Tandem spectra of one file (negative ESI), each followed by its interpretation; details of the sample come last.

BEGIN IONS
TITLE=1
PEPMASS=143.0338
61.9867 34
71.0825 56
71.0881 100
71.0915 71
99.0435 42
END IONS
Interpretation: Reads as inorganic or metal-containing ion. This scan alone may not settle the call. The spectrum may be mixed. Elutes at 2149 s. Energy setting: 21.5.

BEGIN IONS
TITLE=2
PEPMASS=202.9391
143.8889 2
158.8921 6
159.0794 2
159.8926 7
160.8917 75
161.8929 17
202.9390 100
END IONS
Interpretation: Reads as inorganic or metal-containing ion. Elutes at 2151 s. Energy setting: 21.5.

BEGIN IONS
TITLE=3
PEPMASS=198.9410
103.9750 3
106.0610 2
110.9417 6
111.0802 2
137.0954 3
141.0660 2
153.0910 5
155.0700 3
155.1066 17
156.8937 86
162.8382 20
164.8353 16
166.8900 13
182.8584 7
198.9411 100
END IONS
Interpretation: Reads as inorganic or metal-containing ion. The spectrum may be mixed. Elutes at 2151 s. Energy setting: 21.5.

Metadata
Organism or sample type: Solanum lycopersicum
Mass spectrometer: Thermo Q Exactive Plus Orbitrap
Material: roots
Strain: Moneymaker
Extract: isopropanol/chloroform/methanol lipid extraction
Treatment: control (no waterlogging)
Method: C30 reversed phase, negative mode
Run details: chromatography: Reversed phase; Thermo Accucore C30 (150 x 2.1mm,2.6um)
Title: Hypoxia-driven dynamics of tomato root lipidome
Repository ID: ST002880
